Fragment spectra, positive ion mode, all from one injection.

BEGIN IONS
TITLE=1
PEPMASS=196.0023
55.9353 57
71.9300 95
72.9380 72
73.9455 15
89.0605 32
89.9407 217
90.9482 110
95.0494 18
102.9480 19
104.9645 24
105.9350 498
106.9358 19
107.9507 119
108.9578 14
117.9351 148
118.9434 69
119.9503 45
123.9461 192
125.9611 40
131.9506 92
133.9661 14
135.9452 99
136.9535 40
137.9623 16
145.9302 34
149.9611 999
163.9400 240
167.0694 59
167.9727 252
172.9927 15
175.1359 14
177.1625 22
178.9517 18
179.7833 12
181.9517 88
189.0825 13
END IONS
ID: Reads as inorganic or metal-containing ion. tR 1551 s. Energy setting: 30.

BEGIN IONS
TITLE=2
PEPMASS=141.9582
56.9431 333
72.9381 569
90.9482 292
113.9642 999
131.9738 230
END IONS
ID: Reads as inorganic or metal-containing ion. tR 1551 s. Energy setting: 30.

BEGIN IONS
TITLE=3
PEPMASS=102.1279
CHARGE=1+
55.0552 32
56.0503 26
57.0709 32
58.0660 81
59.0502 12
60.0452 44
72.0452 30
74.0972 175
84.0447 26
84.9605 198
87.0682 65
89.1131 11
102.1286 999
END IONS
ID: Best ion formula, uncertain: C6H16N+. tR 1551 s. Energy setting: 30.

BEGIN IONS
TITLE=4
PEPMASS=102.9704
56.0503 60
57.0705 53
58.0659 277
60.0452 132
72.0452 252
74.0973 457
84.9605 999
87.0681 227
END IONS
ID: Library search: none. Formula: undetermined. Losses from the precursor: H2O to 84.9605. tR 1551 s. Energy setting: 30.

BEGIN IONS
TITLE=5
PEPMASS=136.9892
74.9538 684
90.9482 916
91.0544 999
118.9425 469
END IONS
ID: Reads as inorganic or metal-containing ion. tR 1551 s. Energy setting: 30.

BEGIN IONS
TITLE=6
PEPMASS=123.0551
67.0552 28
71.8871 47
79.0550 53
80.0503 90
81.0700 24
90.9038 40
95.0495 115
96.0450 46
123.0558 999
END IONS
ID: The ion is C6H7N2O+. tR 1551 s. Energy setting: 30.

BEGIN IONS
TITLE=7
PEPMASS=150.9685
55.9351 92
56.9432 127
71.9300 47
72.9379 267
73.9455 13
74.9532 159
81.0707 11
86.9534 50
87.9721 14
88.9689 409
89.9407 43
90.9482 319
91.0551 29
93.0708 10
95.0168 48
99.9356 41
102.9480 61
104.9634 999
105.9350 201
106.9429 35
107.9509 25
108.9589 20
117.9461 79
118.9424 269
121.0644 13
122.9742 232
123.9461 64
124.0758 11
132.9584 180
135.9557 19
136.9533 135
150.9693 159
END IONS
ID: Reads as inorganic or metal-containing ion. tR 1552 s. Energy setting: 30.

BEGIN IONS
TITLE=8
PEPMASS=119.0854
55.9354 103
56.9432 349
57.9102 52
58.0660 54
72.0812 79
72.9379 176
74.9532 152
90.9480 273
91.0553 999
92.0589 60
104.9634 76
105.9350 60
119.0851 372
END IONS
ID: The ion is C9H11+. Possibly formed in the source. The spectrum may be mixed. tR 1552 s. Energy setting: 30.

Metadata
Organism or sample type: Homo sapiens
Instrument: Agilent 6545 QTOF
Strain: MDA-MB-231
Extract: 80% methanol
Genotype: KDM2B knockdown (shKDM2B)
Material: breast cancer cells
Run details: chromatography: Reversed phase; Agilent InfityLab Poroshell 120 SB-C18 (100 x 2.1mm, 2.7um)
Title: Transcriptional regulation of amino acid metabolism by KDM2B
